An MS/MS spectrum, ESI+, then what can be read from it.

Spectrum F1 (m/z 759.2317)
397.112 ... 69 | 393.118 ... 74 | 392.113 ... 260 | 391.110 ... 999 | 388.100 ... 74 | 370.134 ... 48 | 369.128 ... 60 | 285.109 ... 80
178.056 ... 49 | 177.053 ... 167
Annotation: Composition C42H40NaO12+; not identified further. A better scan would help confirm this. It comes off at 8.0 min.

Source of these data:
Sample origin: Homo sapiens
Acquired on: maXis
Study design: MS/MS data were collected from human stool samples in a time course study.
Method: maXis instrument, MS/MS
Material: stool
Study: Human Stool Study from Human Stool
Accession: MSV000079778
